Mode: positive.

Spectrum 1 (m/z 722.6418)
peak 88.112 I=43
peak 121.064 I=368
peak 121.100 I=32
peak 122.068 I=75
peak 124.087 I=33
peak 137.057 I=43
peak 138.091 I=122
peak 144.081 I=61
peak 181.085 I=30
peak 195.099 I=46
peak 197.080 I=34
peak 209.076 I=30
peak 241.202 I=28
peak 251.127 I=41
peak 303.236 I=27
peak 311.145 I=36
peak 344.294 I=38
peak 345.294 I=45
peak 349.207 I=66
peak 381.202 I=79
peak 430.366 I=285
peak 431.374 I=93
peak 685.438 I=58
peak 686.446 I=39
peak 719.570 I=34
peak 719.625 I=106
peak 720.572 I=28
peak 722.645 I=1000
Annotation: By mass alone: 124.087 C6H10N3+, 88.112 C5H14N+. No formula scored well. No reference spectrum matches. RT = 579 s

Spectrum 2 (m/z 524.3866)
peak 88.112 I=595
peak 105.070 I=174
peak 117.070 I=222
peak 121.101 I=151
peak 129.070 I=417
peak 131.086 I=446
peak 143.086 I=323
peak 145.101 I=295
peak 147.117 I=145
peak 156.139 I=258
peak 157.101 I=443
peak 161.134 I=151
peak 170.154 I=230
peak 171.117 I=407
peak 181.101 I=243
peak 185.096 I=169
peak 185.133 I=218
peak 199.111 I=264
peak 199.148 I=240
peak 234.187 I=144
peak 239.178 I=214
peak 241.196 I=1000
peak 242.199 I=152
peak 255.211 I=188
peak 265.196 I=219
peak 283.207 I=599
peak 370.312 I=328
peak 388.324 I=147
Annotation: Formula candidates: C30H55NO4P+ (91% of fragment height). Top candidate: [M+H]+ of C30H54NO4P. Assuming C30H55NO4P+: assigned ions: 370.312 C25H40NO+, 265.196 C20H25+, 255.211 C19H27+, 241.196 C18H25+, 239.178 C11H28O3P+, 199.148 C15H19+, 185.133 C14H17+, 185.096 C13H13O+, 181.101 C14H13+, 171.117 C13H15+, 170.154 C10H20NO+, 161.134 C12H17+, 157.101 C12H13+, 156.139 C9H18NO+, 147.117 C11H15+, 145.101 C11H13+, 143.086 C11H11+, 131.086 C10H11+, 129.070 C10H9+, 121.101 C9H13+, 117.070 C9H9+, 105.070 C8H9+, 88.112 C5H14N+. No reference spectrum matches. RT = 583 s

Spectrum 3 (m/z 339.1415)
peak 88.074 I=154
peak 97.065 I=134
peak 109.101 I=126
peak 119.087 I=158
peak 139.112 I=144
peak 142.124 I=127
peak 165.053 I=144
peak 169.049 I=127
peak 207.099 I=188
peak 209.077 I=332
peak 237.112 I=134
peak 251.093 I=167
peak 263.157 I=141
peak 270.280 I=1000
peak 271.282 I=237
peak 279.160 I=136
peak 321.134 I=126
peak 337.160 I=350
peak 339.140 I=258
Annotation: Losses from the precursor: C5H8O4 to 207.099. By mass alone: 139.112 C9H15O+, 97.065 C6H9O+. No formula scored well. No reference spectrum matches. RT = 588 s

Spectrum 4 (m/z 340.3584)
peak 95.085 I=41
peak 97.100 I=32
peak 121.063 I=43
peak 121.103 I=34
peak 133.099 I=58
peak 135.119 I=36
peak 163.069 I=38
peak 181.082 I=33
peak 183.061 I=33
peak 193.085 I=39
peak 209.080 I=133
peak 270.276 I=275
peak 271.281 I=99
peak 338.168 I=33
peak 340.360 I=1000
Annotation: The ion is C22H46NO+. This scan alone may not settle the call. RT = 588 s

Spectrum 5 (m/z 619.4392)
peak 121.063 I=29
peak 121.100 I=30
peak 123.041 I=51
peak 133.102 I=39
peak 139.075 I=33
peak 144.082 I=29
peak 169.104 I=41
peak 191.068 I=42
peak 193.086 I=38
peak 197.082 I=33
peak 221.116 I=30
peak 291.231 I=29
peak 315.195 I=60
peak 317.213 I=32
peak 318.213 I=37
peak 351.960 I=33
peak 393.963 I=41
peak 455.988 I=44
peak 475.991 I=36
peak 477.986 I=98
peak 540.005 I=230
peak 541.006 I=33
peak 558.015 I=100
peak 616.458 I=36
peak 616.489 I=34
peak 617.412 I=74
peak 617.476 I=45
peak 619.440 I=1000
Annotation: By mass alone: 133.102 C10H13+. No formula scored well. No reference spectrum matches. RT = 589 s

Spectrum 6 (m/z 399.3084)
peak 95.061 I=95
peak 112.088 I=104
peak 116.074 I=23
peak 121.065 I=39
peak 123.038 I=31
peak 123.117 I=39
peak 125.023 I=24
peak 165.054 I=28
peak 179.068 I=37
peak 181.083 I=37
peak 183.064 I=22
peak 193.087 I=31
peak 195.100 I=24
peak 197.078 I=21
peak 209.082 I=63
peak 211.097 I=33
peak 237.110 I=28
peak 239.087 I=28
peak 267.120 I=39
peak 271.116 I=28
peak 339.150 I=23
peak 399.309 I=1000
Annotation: By mass alone: 123.117 C9H15+, 121.065 C8H9O+, 95.061 C5H7N2+. No formula scored well. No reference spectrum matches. RT = 590 s

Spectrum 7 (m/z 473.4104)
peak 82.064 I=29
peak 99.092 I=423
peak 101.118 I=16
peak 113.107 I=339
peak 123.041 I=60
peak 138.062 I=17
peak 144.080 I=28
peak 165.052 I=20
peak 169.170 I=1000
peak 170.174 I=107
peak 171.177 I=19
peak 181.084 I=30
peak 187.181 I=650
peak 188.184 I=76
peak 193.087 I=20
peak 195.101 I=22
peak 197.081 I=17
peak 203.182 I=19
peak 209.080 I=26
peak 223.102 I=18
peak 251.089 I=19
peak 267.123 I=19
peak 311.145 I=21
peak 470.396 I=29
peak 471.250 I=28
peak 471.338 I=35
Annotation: Ion formula probably C30H53N2O2+. (p = 0.80). RT = 595 s.
Assigned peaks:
  99.092 = C5H11N2+
  113.107 = C6H13N2+
  169.170 = C10H21N2+
  187.181 = C10H23N2O+

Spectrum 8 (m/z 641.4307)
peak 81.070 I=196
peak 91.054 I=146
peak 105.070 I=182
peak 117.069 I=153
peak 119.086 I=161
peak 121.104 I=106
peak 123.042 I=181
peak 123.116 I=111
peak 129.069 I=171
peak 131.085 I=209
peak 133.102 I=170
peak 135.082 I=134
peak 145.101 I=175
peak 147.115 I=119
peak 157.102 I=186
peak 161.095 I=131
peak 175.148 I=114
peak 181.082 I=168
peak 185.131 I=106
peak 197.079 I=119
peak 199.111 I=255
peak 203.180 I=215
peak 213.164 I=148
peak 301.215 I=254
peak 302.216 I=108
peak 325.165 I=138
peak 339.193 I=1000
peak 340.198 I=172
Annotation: By mass alone: 145.101 C11H13+, 129.069 C10H9+, 119.086 C9H11+, 105.070 C8H9+, 91.054 C7H7+, 81.070 C6H9+. No formula scored well. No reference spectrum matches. RT = 596 s

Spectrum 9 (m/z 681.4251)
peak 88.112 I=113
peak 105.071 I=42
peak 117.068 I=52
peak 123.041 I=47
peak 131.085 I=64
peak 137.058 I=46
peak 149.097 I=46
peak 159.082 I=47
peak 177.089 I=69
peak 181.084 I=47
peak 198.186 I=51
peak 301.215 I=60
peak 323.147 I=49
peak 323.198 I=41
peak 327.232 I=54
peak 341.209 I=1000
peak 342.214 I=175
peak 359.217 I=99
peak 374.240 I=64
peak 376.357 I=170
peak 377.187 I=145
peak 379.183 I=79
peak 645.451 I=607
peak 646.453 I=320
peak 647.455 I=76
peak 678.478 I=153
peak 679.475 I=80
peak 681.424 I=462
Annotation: By mass alone: 131.085 C10H11+, 88.112 C5H14N+. No formula scored well. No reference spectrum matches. RT = 597 s

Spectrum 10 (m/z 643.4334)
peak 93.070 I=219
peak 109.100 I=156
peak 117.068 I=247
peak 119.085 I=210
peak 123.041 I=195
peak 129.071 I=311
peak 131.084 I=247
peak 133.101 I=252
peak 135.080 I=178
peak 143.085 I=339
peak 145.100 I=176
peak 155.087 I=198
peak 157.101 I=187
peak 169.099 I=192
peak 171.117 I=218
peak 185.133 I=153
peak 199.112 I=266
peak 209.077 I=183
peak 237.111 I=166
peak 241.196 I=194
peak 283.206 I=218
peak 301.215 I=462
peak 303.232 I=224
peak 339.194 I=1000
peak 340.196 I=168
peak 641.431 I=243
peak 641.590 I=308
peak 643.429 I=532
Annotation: By mass alone: 171.117 C13H15+, 157.101 C12H13+, 133.101 C10H13+, 93.070 C7H9+. No formula scored well. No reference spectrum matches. RT = 597 s

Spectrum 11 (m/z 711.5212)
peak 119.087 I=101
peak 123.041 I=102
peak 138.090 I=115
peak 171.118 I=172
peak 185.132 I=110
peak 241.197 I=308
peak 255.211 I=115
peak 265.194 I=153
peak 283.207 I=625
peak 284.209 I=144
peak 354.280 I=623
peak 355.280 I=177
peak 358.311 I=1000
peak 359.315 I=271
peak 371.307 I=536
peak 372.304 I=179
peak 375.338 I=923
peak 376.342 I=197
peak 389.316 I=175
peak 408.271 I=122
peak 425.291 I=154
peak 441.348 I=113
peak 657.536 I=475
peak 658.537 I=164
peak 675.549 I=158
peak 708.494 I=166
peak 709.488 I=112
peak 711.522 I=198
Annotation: No formula scored well. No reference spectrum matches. RT = 599 s

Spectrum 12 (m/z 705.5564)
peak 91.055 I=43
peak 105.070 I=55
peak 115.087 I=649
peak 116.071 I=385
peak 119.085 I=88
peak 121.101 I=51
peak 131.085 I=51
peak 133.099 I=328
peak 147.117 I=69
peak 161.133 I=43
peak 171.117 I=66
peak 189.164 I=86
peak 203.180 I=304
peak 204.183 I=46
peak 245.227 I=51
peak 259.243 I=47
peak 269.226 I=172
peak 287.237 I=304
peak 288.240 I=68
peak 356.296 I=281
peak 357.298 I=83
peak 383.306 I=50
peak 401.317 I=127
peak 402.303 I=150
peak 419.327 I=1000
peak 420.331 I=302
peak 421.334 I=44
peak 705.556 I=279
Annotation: By mass alone: 171.117 C13H15+, 147.117 C11H15+, 131.085 C10H11+, 121.101 C9H13+, 119.085 C9H11+, 116.071 C5H10NO2+, 115.087 C5H11N2O+, 105.070 C8H9+. No formula scored well. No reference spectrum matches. RT = 603 s

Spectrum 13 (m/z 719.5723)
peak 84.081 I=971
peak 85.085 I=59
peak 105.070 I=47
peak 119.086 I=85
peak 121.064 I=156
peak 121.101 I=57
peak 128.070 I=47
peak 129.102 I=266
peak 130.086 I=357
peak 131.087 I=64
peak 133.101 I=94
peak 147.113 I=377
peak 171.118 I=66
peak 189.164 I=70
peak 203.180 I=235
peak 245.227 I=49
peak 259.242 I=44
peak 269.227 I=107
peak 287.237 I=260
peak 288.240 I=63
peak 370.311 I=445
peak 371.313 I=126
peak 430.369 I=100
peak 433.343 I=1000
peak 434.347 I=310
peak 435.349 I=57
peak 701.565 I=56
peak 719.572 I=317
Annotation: Formula candidates: C39H80N2O7P+ (91% of fragment height). Top candidate: [M+H]+ of C39H79N2O7P. Assuming C39H80N2O7P+: assigned ions: 433.343 C24H50O4P+, 370.311 C25H40NO+, 287.237 C20H31O+, 269.227 C20H29+, 259.242 C19H31+, 245.227 C18H29+, 203.180 C15H23+, 189.164 C14H21+, 171.118 C13H15+, 147.113 C6H15N2O2+, 133.101 C10H13+, 130.086 C6H12NO2+, 129.102 C6H13N2O+, 128.070 C6H10NO2+, 121.101 C9H13+, 121.064 C8H9O+, 119.086 C9H11+, 105.070 C8H9+, 84.081 C5H10N+. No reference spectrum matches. RT = 606 s

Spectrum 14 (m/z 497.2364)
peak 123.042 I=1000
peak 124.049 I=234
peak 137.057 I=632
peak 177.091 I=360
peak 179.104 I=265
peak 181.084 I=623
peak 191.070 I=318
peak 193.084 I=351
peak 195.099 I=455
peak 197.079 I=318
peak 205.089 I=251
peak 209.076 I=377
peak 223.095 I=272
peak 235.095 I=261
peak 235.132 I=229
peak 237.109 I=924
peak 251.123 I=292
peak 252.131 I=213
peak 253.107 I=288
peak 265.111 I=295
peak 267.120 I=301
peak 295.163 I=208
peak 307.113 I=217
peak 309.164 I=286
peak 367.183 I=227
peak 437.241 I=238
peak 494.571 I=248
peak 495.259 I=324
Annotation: Ion formula probably C23H38NaO10+. This scan alone may not settle the call. (p = 0.69). RT = 622 s.
Assigned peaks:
  123.042 = C5H8NaO2+
  137.057 = C6H10NaO2+
  177.091 = C11H13O2+
  179.104 = C9H16NaO2+
  181.084 = C8H14NaO3+
  191.070 = C11H11O3+
  193.084 = C9H14NaO3+
  195.099 = C9H16NaO3+
  197.079 = C8H14NaO4+
  235.095 = C11H16NaO4+
  235.132 = C14H19O3+
  237.109 = C11H18NaO4+
  253.107 = C13H17O5+
  267.120 = C12H20NaO5+

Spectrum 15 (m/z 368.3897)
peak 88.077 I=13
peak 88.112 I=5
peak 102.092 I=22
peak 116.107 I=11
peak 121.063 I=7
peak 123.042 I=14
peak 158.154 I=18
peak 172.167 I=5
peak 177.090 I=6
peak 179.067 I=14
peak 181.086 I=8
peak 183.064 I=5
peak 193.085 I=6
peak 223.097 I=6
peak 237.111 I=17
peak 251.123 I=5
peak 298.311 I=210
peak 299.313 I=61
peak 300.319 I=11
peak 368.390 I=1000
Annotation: Tentatively amylamine-C19:0, CCCCCCCCCCCCCCCCCCC(=O)NCCCCC or a related isomer (C24H49NO, [M+H]+). This scan alone may not settle the call. (p = 0.59). RT = 623 s.
Assigned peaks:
  88.077 = C4H10NO+
  102.092 = C5H12NO+
  116.107 = C6H14NO+
  158.154 = C9H20NO+
  298.311 = C19H40NO+ (C5H10 lost)
  368.390 = C24H50NO+ (precursor)
Possible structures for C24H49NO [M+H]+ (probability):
  amylamine-C19:0, CCCCCCCCCCCCCCCCCCC(=O)NCCCCC 0.13
  none of these 0.87

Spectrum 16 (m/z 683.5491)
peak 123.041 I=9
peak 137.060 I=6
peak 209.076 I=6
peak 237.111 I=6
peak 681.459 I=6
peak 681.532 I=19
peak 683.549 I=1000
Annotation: The ion is C44H72N2NaO2+. Another ion of the same compound would help confirm this. RT = 629 s

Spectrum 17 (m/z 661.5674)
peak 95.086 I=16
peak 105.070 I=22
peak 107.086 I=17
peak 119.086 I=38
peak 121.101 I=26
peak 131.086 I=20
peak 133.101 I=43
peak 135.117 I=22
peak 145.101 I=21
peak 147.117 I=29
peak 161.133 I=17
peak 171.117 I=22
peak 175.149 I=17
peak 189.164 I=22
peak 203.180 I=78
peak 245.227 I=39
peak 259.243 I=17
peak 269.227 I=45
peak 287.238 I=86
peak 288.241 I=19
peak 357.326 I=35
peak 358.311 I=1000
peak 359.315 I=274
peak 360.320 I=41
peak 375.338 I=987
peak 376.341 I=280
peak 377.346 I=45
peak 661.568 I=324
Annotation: Tentatively CCCCCC=CCC=CCC=CCC=CCCCC(=O)NCCCCNC(=O)CCCC=CCC=CCC=CCC=CCCCCC or a related isomer (C44H72N2O2, [M+H]+). (p = 0.51). RT = 631 s.
Assigned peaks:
  133.101 = C10H13+
  203.180 = C15H23+
  269.227 = C20H29+
  287.238 = C20H31O+
  358.311 = C24H40NO+
  375.338 = C24H43N2O+
  661.568 = C44H73N2O2+ (precursor)
Possible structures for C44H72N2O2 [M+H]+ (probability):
  CCCCCC=CCC=CCC=CCC=CCCCC(=O)NCCCCNC(=O)CCCC=CCC=CCC=CCC=CCCCCC 0.51
  CCCCCC=CCC=CCC=CCC=CCCCC(=O)NC(CCC)NC(=O)CCCC=CCC=CCC=CCC=CCCCCC 0.08
  none of these 0.41

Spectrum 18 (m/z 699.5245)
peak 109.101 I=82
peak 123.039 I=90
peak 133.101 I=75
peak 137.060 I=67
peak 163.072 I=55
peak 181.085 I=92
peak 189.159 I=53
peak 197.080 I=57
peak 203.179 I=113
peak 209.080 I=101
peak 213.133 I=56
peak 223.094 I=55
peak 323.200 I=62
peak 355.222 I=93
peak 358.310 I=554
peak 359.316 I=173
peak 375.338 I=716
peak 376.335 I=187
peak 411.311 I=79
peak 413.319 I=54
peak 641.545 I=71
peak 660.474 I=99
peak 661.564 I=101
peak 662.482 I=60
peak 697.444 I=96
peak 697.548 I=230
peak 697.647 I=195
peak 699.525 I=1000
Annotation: Ion C44H72KN2O2+, likely [M+K]+ of C44H72N2O2; structure open. Another ion of the same compound would help confirm this. (p = 0.77). RT = 634 s.
Assigned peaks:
  109.101 = C8H13+
  133.101 = C10H13+
  137.060 = C8H9O2+
  189.159 = C9H21N2O2+
  203.179 = C15H23+
  323.200 = C22H27O2+
  358.310 = C24H40NO+
  376.335 = C23H47KN+
  413.319 = C26H46KO+
  699.525 = C44H72KN2O2+ (precursor)

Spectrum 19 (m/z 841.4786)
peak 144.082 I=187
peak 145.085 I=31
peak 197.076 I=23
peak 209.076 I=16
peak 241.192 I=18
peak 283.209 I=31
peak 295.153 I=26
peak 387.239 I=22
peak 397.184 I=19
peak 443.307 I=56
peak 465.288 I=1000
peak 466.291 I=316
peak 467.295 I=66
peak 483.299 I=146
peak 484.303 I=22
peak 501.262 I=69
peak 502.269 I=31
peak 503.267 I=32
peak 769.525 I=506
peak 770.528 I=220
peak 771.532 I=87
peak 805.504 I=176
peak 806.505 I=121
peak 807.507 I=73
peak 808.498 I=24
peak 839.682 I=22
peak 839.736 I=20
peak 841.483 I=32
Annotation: Losses from the precursor: HCl to 805.504. No formula scored well. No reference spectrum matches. RT = 654 s

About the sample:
Mass spectrometer: maXis
Study design: Crude synthetic mixtures of N-acyl amides, made with fatty acids of different chain lengths and unsaturation, were analysed by LC-MS/MS. The spectra serve as reference standards for reverse metabolomics searches of public datasets. There is no biological comparison.
Material: synthetic N-acyl amide mixture from C20:4 fatty acid
Method: LC-MS/MS positive mode, maXis Q-ToF
Run type: standard
Dataset: Synthetic mixtures of acyl amides
Repository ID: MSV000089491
